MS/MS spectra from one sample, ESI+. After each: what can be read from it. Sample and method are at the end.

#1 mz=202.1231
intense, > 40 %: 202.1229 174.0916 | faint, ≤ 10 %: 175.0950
Tentatively 6-ethoxy-2,4-dimethylquinoline, CCOc1ccc2nc(C)cc(C)c2c1 (C13H15NO, [M+H]+). Retention 514 s.
Fragment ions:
- 174.0916 C11H12NO+ (loss of C2H4)
- 202.1229 precursor
Structure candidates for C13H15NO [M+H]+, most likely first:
- 6-ethoxy-2,4-dimethylquinoline, CCOc1ccc2nc(C)cc(C)c2c1: 0.66
- other: 0.34

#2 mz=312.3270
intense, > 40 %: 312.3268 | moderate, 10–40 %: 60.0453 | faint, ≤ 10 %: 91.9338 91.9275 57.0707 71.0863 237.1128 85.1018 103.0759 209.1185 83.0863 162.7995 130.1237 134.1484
Best ion formula, uncertain: C20H42NO+. A better scan would help confirm this. Retention 510 s.
Fragment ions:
- 57.0707 C4H9+
- 60.0453 C2H6NO+
- 71.0863 C5H11+
- 83.0863 C6H11+
- 85.1018 C6H13+
- 130.1237 C7H16NO+
- 312.3268 precursor
Structure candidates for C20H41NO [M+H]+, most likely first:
- N-octadecylacetamide, CCCCCCCCCCCCCCCCCCNC(C)=O: 0.08
- 4-hexadecylmorpholine, CCCCCCCCCCCCCCCCN1CCOCC1: 0.03
- other: 0.89

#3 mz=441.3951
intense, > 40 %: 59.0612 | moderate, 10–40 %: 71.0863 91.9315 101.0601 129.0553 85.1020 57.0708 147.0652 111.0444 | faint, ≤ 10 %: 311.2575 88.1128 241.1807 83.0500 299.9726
Likely formula C27H52O4 ([M+H]+, ion C27H53O4+). Retention 509 s.
Fragment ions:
- 57.0708 C4H9+
- 71.0863 C5H11+
- 83.0500 C5H7O+
- 85.1020 C6H13+
- 101.0601 C5H9O2+
- 111.0444 C6H7O2+
- 129.0553 C6H9O3+
- 147.0652 C6H11O4+
- 241.1807 C14H25O3+
- 311.2575 C19H35O3+
Structure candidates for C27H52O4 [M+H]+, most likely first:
- CCCCCCCCCCCCCOC(=O)CCCCC(=O)OCCCCCCCC (in silico): 0.14
- other: 0.86

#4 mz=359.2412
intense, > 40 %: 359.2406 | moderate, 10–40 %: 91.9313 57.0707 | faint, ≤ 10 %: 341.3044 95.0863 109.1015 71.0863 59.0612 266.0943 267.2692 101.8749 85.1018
Ion formula C17H36NaO6+; adduct and structure open. This ion alone may not settle the call. Retention 500 s.

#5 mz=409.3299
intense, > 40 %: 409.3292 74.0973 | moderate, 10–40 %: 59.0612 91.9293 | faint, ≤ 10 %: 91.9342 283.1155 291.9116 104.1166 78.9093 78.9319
By mass alone: 74.0973 C4H12N+, 59.0612 C2H7N2+. Retention 513 s.

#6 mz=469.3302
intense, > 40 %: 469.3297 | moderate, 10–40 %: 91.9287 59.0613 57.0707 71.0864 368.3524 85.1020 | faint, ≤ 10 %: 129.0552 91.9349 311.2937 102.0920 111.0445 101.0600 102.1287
Best ion formula, uncertain: C28H46NaO4+. This ion alone may not settle the call. Retention 501 s.

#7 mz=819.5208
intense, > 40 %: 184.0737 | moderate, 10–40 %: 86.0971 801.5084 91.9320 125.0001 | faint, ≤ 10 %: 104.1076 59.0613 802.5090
By mass alone: 104.1076 C5H14NO+, 86.0971 C5H12N+. Retention 514 s.

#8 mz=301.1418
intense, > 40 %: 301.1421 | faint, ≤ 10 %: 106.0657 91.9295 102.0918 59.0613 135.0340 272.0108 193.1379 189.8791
By mass alone: 106.0657 C7H8N+, 59.0613 C2H7N2+. Retention 514 s.

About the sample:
Organism or sample type: Homo sapiens
Acquired on: Q-Exactive
Preparation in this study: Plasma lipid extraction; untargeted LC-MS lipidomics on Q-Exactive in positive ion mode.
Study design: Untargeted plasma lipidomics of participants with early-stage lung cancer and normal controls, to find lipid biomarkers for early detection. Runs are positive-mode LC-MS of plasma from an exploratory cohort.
Clinical group: normal control
Method: positive mode LC-MS, Q-Exactive
Material: plasma
Dataset: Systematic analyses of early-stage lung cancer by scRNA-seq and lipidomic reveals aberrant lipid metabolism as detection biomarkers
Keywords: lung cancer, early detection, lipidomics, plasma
